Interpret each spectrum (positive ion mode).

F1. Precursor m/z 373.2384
m/z 373.240 I 271 [C18H38NaO4S+ precursor]; m/z 324.327 I 66; m/z 207.048 I 45; m/z 206.054 I 82; m/z 205.051 I 999;
m/z 204.043 I 301; m/z 155.068 I 76 [C6H12NaO3+]; m/z 98.034 I 55
Which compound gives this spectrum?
Ion formula probably C18H38NaO4S+. (p = 0.68). RT = 1296 s.
Possible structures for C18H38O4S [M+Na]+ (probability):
- 0.13 CCCCCCCCCCCCS(=O)CCOCCOCCO (in silico)
- 0.87 none of these

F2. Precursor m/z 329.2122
m/z 329.213 I 716 [C16H34NaO3S+ precursor]; m/z 310.312 I 128; m/z 307.231 I 43; m/z 176.990 I 47; m/z 163.021 I 44;
m/z 162.028 I 53; m/z 161.025 I 999 [C4H10NaO3S+ (C12H24 lost)]; m/z 160.017 I 253; m/z 111.042 I 54 [C4H8NaO2+]; m/z 83.011 I 62 [C2H4NaO2+]
What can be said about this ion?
[M+Na]+ of C16H34O3S; a weak lead is 2-(2-dodecylsulfinylethoxy)ethanol, CCCCCCCCCCCCS(=O)CCOCCO or something close to it. (p = 0.62). RT = 1306 s.
Possible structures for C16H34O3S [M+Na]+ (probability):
- 0.62 2-(2-dodecylsulfinylethoxy)ethanol, CCCCCCCCCCCCS(=O)CCOCCO
- 0.38 none of these

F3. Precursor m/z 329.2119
m/z 329.213 I 605 [C16H34NaO3S+ precursor]; m/z 310.312 I 56; m/z 307.231 I 37; m/z 176.990 I 44; m/z 163.021 I 55;
m/z 162.028 I 54; m/z 161.025 I 999; m/z 160.017 I 260; m/z 111.042 I 48 [C4H8NaO2+]; m/z 83.011 I 50 [C2H4NaO2+]
What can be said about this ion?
[M+Na]+ of C16H34O3S; a weak lead is 2-(2-dodecylsulfinylethoxy)ethanol, CCCCCCCCCCCCS(=O)CCOCCO or something close to it. Likely class: Organooxygen compounds. (p = 0.63). RT = 1307 s.
Possible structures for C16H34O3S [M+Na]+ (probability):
- 0.63 2-(2-dodecylsulfinylethoxy)ethanol, CCCCCCCCCCCCS(=O)CCOCCO
- 0.37 none of these

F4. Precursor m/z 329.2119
m/z 329.213 I 580 [C16H34NaO3S+ precursor]; m/z 310.311 I 32; m/z 176.990 I 35; m/z 163.021 I 43; m/z 162.028 I 55;
m/z 161.025 I 999 [C4H10NaO3S+ (C12H24 lost)]; m/z 160.017 I 259; m/z 111.042 I 48 [C4H8NaO2+]; m/z 83.011 I 57 [C2H4NaO2+]
What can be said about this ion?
[M+Na]+ of C16H34O3S; a weak lead is 2-(2-dodecylsulfinylethoxy)ethanol, CCCCCCCCCCCCS(=O)CCOCCO or something close to it. Likely class: Organooxygen compounds. (p = 0.63). RT = 1309 s.
Possible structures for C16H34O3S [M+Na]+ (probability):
- 0.63 2-(2-dodecylsulfinylethoxy)ethanol, CCCCCCCCCCCCS(=O)CCOCCO
- 0.37 none of these

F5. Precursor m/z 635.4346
m/z 331.211 I 71; m/z 330.216 I 261; m/z 329.213 I 999; m/z 327.205 I 48; m/z 326.706 I 102;
m/z 326.205 I 166; m/z 242.110 I 38; m/z 161.025 I 99 [C4H10NaO3S+]
Annotation?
[2M+Na]+ of C16H34O3S; a weak lead is 2-(2-dodecylsulfinylethoxy)ethanol, CCCCCCCCCCCCS(=O)CCOCCO or something close to it. Likely class: Organooxygen compounds. Another ion of the same compound would help confirm this. (p = 0.66). RT = 1309 s

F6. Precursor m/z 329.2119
m/z 329.213 I 587 [C16H34NaO3S+ precursor]; m/z 176.990 I 36; m/z 163.021 I 48; m/z 162.028 I 51; m/z 161.025 I 999;
m/z 160.017 I 263; m/z 111.042 I 45 [C4H8NaO2+]; m/z 83.011 I 59 [C2H4NaO2+]
Best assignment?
[M+Na]+ of C16H34O3S; a weak lead is 2-(2-dodecylsulfinylethoxy)ethanol, CCCCCCCCCCCCS(=O)CCOCCO or something close to it. Likely class: Organooxygen compounds. (p = 0.63). RT = 1310 s.
Possible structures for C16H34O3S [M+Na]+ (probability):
- 0.63 2-(2-dodecylsulfinylethoxy)ethanol, CCCCCCCCCCCCS(=O)CCOCCO
- 0.37 none of these

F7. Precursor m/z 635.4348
m/z 331.211 I 71; m/z 330.216 I 264; m/z 329.213 I 999; m/z 327.205 I 50; m/z 326.706 I 105;
m/z 326.205 I 171; m/z 242.110 I 41; m/z 161.025 I 102 [C4H10NaO3S+]
Identity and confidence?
[2M+Na]+ of C16H34O3S; a weak lead is 2-(2-dodecylsulfinylethoxy)ethanol, CCCCCCCCCCCCS(=O)CCOCCO or something close to it. Another ion of the same compound would help confirm this. (p = 0.66). RT = 1311 s

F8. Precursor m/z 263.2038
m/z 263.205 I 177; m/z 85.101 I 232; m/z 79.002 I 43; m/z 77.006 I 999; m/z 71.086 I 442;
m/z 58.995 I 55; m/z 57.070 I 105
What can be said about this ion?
Tentative formulas, best first: C14H31O2S+, score 0.32. Small ions: 85.101 C6H13+, 71.086 C5H11+, 57.070 C4H9+. RT = 1313 s

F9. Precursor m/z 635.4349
m/z 331.211 I 65; m/z 330.216 I 237; m/z 329.213 I 999; m/z 327.205 I 33; m/z 326.706 I 68;
m/z 326.205 I 114; m/z 161.025 I 93 [C4H10NaO3S+]
What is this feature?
[2M+Na]+ of C16H34O3S; a weak lead is 2-(2-dodecylsulfinylethoxy)ethanol, CCCCCCCCCCCCS(=O)CCOCCO or something close to it. Likely class: Organooxygen compounds. Another ion of the same compound would help confirm this. (p = 0.66). RT = 1313 s

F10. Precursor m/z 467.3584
m/z 177.113 I 34; m/z 133.086 I 293 [C6H13O3+]; m/z 99.117 I 67 [C7H15+]; m/z 90.063 I 37; m/z 89.060 I 999 [C4H9O2+];
m/z 87.044 I 42 [C4H7O2+]; m/z 85.101 I 412 [C6H13+]; m/z 83.086 I 98 [C6H11+]; m/z 73.065 I 44 [C4H9O+]; m/z 71.086 I 320 [C5H11+]
What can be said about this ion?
[M+H]+ of C24H50O8; a weak lead is CCCCCCCCCCOCCOCCOCCOCCOCCOCCOCCO or something close to it. Likely class: Organooxygen compounds. (p = 0.55). RT = 1326 s.
Possible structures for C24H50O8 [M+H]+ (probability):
- 0.55 CCCCCCCCCCOCCOCCOCCOCCOCCOCCOCCO
- 0.45 none of these

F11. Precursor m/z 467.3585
m/z 177.113 I 62 [C8H17O4+]; m/z 133.086 I 302 [C6H13O3+]; m/z 99.117 I 59 [C7H15+]; m/z 90.064 I 42; m/z 89.060 I 999 [C4H9O2+];
m/z 86.105 I 34; m/z 85.101 I 454 [C6H13+]; m/z 83.086 I 93 [C6H11+]; m/z 73.065 I 40 [C4H9O+]; m/z 71.086 I 350 [C5H11+]
What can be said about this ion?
[M+H]+ of C24H50O8; a weak lead is CCCCCCCCCCOCCOCCOCCOCCOCCOCCOCCO or something close to it. Likely class: Organooxygen compounds. (p = 0.55). RT = 1329 s.
Possible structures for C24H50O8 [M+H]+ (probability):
- 0.55 CCCCCCCCCCOCCOCCOCCOCCOCCOCCOCCO
- 0.45 none of these

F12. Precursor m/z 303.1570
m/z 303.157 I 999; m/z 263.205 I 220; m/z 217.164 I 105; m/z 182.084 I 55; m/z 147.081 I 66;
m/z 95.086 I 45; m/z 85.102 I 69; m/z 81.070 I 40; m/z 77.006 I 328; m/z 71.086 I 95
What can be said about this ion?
Ion C16H24NaO4+, likely [M+Na]+ of C16H24O4; structure open. RT = 1332 s

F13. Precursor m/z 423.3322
m/z 308.296 I 53; m/z 212.992 I 62; m/z 133.086 I 280 [C6H13O3+]; m/z 99.117 I 52 [C7H15+]; m/z 90.063 I 39;
m/z 89.060 I 999 [C4H9O2+]; m/z 85.101 I 474 [C6H13+]; m/z 83.086 I 93 [C6H11+]; m/z 71.086 I 364 [C5H11+]; m/z 57.070 I 41 [C4H9+]
Identity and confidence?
[M+H]+ of C22H46O7; a weak lead is CCCCCCCCCCOCCOCCOCCOCCOCCOCCO or something close to it. Likely class: Organooxygen compounds. (p = 0.52). RT = 1332 s.
Possible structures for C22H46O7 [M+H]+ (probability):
- 0.35 CCCCCCCCCCOCCOCCOCCOCCOCCOCCO
- 0.65 none of these

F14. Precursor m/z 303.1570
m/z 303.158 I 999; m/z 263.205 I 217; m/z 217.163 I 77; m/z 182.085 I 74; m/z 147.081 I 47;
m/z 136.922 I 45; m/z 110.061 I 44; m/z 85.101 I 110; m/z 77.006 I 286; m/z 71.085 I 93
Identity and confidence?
Ion C16H24NaO4+, likely [M+Na]+ of C16H24O4; structure open. RT = 1334 s

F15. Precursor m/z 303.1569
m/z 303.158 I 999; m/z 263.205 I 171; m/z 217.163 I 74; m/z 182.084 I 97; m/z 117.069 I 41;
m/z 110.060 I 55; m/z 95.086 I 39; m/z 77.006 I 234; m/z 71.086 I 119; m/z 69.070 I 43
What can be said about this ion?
Ion C16H24NaO4+, likely [M+Na]+ of C16H24O4; structure open. RT = 1335 s

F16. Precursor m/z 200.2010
m/z 200.202 I 999 [C12H26NO+ precursor]; m/z 183.117 I 84; m/z 157.102 I 133; m/z 143.086 I 138; m/z 116.108 I 89 [C6H14NO+ (C6H12 lost)];
m/z 102.092 I 322 [C5H12NO+ (C7H14 lost)]; m/z 88.076 I 549 [C4H10NO+ (C8H16 lost)]; m/z 74.060 I 169 [C3H8NO+ (C9H18 lost)]; m/z 71.086 I 78 [C5H11+ (C7H15NO lost)]; m/z 69.070 I 56 [C5H9+ (C7H17NO lost)]
Identity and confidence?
[M+H]+ of C12H25NO; probably Dodecanamide, CCCCCCCCCCCC(N)=O or a near isomer. Likely class: Fatty Acyls. (p = 0.72). RT = 1356 s.
Possible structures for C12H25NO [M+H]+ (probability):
- 0.72 Dodecanamide, CCCCCCCCCCCC(N)=O
- 0.28 none of these

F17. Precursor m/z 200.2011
m/z 200.202 I 999 [C12H26NO+ precursor]; m/z 157.102 I 49; m/z 143.086 I 44; m/z 116.107 I 97 [C6H14NO+ (C6H12 lost)]; m/z 102.092 I 354 [C5H12NO+ (C7H14 lost)];
m/z 88.076 I 626 [C4H10NO+ (C8H16 lost)]; m/z 83.086 I 54 [C6H11+ (C6H15NO lost)]; m/z 74.060 I 194 [C3H8NO+ (C9H18 lost)]; m/z 71.086 I 94 [C5H11+ (C7H15NO lost)]; m/z 69.070 I 58 [C5H9+ (C7H17NO lost)]
Best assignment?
[M+H]+ of C12H25NO; probably Dodecanamide, CCCCCCCCCCCC(N)=O or a near isomer. Likely class: Fatty Acyls. (p = 0.80). RT = 1358 s.
Possible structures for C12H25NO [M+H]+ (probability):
- 0.80 Dodecanamide, CCCCCCCCCCCC(N)=O
- 0.20 none of these

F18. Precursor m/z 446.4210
m/z 446.422 I 905 [C26H56NO4+ precursor]; m/z 429.415 I 35; m/z 428.411 I 99 [C26H54NO3+ (H2O lost)]; m/z 341.362 I 243; m/z 340.359 I 999 [C22H46NO+ (C4H10O3 lost)];
m/z 117.091 I 82 [C6H13O2+]; m/z 73.065 I 125 [C4H9O+]
Best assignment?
Ion C26H56NO4+, likely [M+H]+ of C26H55NO4; structure open. (p = 0.79). RT = 1364 s.
Possible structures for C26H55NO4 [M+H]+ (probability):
- 0.16 CCCCCCCCCCCCCCCCCCN(CCO)CCOCCOCCO (in silico)
- 0.84 none of these

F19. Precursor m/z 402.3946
m/z 402.396 I 999 [C24H52NO3+ precursor]; m/z 400.380 I 54; m/z 384.384 I 53 [C24H50NO2+ (H2O lost)]; m/z 341.362 I 154; m/z 340.359 I 679 [C22H46NO+ (C2H6O2 lost)];
m/z 338.343 I 65 [C22H44NO+ (C2H8O2 lost)]; m/z 296.296 I 25; m/z 275.154 I 30; m/z 257.143 I 36; m/z 88.076 I 35 [C4H10NO+]
Identity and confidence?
Ion C24H52NO3+, likely [M+H]+ of C24H51NO3; structure open. Likely class: Organonitrogen compounds. (p = 0.80). RT = 1369 s.
Possible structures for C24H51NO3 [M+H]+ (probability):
- 0.13 2-[2-(2-hydroxyethoxy)ethyl-octadecylamino]ethanol, CCCCCCCCCCCCCCCCCCN(CCO)CCOCCO
- 0.87 none of these

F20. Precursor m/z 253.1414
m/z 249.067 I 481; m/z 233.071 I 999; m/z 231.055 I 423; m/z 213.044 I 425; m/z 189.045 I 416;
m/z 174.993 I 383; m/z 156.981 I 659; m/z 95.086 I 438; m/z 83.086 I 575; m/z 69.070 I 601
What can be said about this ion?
Small ions: 95.086 C7H11+, 83.086 C6H11+, 69.070 C5H9+. RT = 1374 s

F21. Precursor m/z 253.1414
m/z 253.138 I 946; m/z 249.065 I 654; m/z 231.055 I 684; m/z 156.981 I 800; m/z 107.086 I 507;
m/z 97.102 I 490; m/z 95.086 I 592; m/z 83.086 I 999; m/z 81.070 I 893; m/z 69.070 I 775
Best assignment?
Small ions: 97.102 C7H13+, 95.086 C7H11+, 83.086 C6H11+, 81.070 C6H9+, 69.070 C5H9+. RT = 1376 s

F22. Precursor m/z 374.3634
m/z 374.364 I 999 [C22H48NO3+ precursor]; m/z 372.385 I 40; m/z 356.353 I 82 [C22H46NO2+ (H2O lost)]; m/z 354.374 I 29; m/z 327.346 I 213;
m/z 326.343 I 908 [C21H44NO+ (CH4O2 lost)]; m/z 122.081 I 100 [C4H12NO3+]; m/z 118.087 I 43 [C5H12NO2+]; m/z 88.076 I 59 [C4H10NO+]; m/z 74.060 I 75 [C3H8NO+]
What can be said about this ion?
[M+H]+ of C22H47NO3; a weak lead is N,N-bis(2-hydroxyethyl)octadecan-1-amine oxide, CCCCCCCCCCCCCCCCCC[N+]([O-])(CCO)CCO or something close to it. Likely class: Organonitrogen compounds. (p = 0.63). RT = 1377 s.
Possible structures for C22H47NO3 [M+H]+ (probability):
- 0.63 N,N-bis(2-hydroxyethyl)octadecan-1-amine oxide, CCCCCCCCCCCCCCCCCC[N+]([O-])(CCO)CCO
- 0.37 none of these

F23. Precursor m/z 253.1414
m/z 253.140 I 446 [C12H22NaO4+ precursor]; m/z 231.055 I 393; m/z 156.981 I 491; m/z 109.102 I 405 [C8H13+ (C4H9NaO4 lost)]; m/z 97.101 I 678 [C7H13+ (C5H9NaO4 lost)];
m/z 95.086 I 459 [C7H11+ (C5H11NaO4 lost)]; m/z 93.070 I 457 [C7H9+ (C5H13NaO4 lost)]; m/z 83.086 I 839 [C6H11+ (C6H11NaO4 lost)]; m/z 81.070 I 725 [C6H9+ (C6H13NaO4 lost)]; m/z 69.070 I 999 [C5H9+ (C7H13NaO4 lost)]
Which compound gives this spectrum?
Ion formula probably C12H22NaO4+. This spectrum alone may not be enough to confirm it. (p = 0.70). RT = 1378 s

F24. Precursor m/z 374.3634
m/z 374.364 I 999 [C22H48NO3+ precursor]; m/z 372.385 I 74; m/z 356.354 I 83 [C22H46NO2+ (H2O lost)]; m/z 354.374 I 50; m/z 327.346 I 208;
m/z 326.343 I 947 [C21H44NO+ (CH4O2 lost)]; m/z 122.082 I 104 [C4H12NO3+]; m/z 118.087 I 39 [C5H12NO2+]; m/z 88.076 I 65 [C4H10NO+]; m/z 74.060 I 82 [C3H8NO+]
What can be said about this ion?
[M+H]+ of C22H47NO3; a weak lead is N,N-bis(2-hydroxyethyl)octadecan-1-amine oxide, CCCCCCCCCCCCCCCCCC[N+]([O-])(CCO)CCO or something close to it. Likely class: Organonitrogen compounds. (p = 0.63). RT = 1379 s.
Possible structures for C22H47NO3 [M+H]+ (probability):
- 0.63 N,N-bis(2-hydroxyethyl)octadecan-1-amine oxide, CCCCCCCCCCCCCCCCCC[N+]([O-])(CCO)CCO
- 0.37 none of these

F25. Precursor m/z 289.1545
m/z 287.183 I 286; m/z 286.181 I 149; m/z 233.092 I 271 [C12H13N2O3+ (C4H8 lost)]; m/z 131.002 I 238; m/z 105.034 I 290 [C7H5O+ (C9H16N2O2 lost)];
m/z 91.054 I 156 [C7H7+ (C9H14N2O3 lost)]; m/z 89.060 I 999; m/z 88.076 I 138 [C4H10NO+]; m/z 85.102 I 345 [C6H13+]; m/z 71.086 I 582 [C5H11+]
Best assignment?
Ion formula probably C16H21N2O3+. (p = 0.86). RT = 1391 s

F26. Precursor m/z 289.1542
m/z 289.155 I 252 [C16H21N2O3+ precursor]; m/z 229.015 I 247; m/z 227.202 I 665; m/z 227.145 I 310; m/z 213.128 I 490 [C15H17O+ (CH4N2O2 lost)];
m/z 191.064 I 193; m/z 106.087 I 200 [C4H12NO2+ (C12H9NO lost)]; m/z 89.060 I 396; m/z 88.076 I 999 [C4H10NO+]; m/z 71.086 I 270 [C5H11+]
What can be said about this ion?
Ion formula probably C16H21N2O3+. A better scan would help confirm this. (p = 0.78). RT = 1399 s

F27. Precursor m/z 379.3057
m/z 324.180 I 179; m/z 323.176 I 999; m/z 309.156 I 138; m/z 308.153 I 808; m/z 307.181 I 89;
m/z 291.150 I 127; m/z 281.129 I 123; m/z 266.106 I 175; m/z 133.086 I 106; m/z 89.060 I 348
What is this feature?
Small ions: 133.086 C6H13O3+, 89.060 C4H9O2+. Possible markers: 89.060 (polyethylene glycol unit). RT = 1402 s

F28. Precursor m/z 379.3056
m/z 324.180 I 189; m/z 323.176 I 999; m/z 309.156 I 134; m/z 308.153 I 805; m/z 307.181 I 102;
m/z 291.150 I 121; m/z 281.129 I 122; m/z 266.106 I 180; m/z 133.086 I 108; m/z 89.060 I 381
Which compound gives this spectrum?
Small ions: 89.060 C4H9O2+. Possible markers: 89.060 (polyethylene glycol unit). RT = 1403 s

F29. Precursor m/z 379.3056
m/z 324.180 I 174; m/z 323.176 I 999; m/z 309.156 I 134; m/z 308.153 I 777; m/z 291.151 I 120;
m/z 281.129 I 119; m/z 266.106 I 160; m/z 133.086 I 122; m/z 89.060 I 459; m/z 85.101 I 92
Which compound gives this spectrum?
Small ions: 89.060 C4H9O2+, 85.101 C6H13+. Possible markers: 89.060 (polyethylene glycol unit). RT = 1405 s

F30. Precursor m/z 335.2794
m/z 264.163 I 69; m/z 195.123 I 65 [C8H19O5+ (C10H20 lost)]; m/z 133.086 I 214; m/z 107.071 I 36; m/z 90.064 I 40;
m/z 89.060 I 999; m/z 85.101 I 209 [C6H13+]; m/z 71.086 I 179 [C5H11+]; m/z 70.065 I 47; m/z 57.070 I 31
Which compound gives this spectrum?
[M+H]+ of C18H38O5; a weak lead is 2-[2-[2-(2-decoxyethoxy)ethoxy]ethoxy]ethanol, CCCCCCCCCCOCCOCCOCCOCCO or something close to it. (p = 0.68). RT = 1406 s.
Possible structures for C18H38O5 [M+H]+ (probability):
- 0.68 2-[2-[2-(2-decoxyethoxy)ethoxy]ethoxy]ethanol, CCCCCCCCCCOCCOCCOCCOCCO
- 0.32 none of these

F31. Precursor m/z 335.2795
m/z 333.335 I 69; m/z 332.333 I 45; m/z 195.123 I 59 [C8H19O5+ (C10H20 lost)]; m/z 133.086 I 202; m/z 107.071 I 44 [C4H11O3+];
m/z 90.063 I 57; m/z 89.060 I 999; m/z 85.101 I 242 [C6H13+]; m/z 73.065 I 46 [C4H9O+]; m/z 71.086 I 179 [C5H11+]
Which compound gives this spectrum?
[M+H]+ of C18H38O5; a weak lead is 2-[2-[2-(2-decoxyethoxy)ethoxy]ethoxy]ethanol, CCCCCCCCCCOCCOCCOCCOCCO or something close to it. Likely class: Organooxygen compounds. (p = 0.68). RT = 1410 s.
Possible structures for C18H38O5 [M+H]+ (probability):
- 0.68 2-[2-[2-(2-decoxyethoxy)ethoxy]ethoxy]ethanol, CCCCCCCCCCOCCOCCOCCOCCO
- 0.32 none of these

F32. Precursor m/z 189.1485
m/z 145.018 I 48; m/z 119.002 I 63; m/z 112.991 I 40; m/z 100.992 I 169; m/z 95.086 I 40;
m/z 74.069 I 51; m/z 73.065 I 999 [C4H9O+ (C6H12O2 lost)]; m/z 69.070 I 52 [C5H9+ (C5H12O3 lost)]; m/z 56.965 I 83; m/z 55.054 I 113 [C4H7+ (C6H14O3 lost)]
What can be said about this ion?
Ion C10H21O3+, likely [M+H]+ of C10H20O3; structure open. (p = 0.79). RT = 1414 s

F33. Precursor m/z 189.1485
m/z 187.086 I 89; m/z 163.027 I 95; m/z 121.967 I 74; m/z 119.086 I 108 [C9H11+ (CH10O3 lost)]; m/z 119.002 I 58;
m/z 100.991 I 281; m/z 95.086 I 61 [C7H11+ (C3H10O3 lost)]; m/z 74.068 I 66; m/z 73.065 I 999 [C4H9O+ (C6H12O2 lost)]; m/z 56.965 I 161
Identity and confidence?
Ion C10H21O3+, likely [M+H]+ of C10H20O3; structure open. (p = 0.79). RT = 1417 s

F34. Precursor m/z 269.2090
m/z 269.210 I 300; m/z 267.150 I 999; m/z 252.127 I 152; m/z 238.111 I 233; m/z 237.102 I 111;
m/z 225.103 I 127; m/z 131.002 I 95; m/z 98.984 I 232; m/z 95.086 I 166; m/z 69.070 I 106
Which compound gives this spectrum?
Ion formula probably C16H29O3+. This spectrum alone may not be enough to confirm it. Much of the strong signal is not assigned to this ion. RT = 1418 s

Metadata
Instrument: maXis
Preparation in this study: Cultures grown in DMBgly, KsB, MM9 or R4 media; extracts analysed by LC-MS/MS on a maXis qTOF.
Medium: R4
Run type: medium control
Dataset: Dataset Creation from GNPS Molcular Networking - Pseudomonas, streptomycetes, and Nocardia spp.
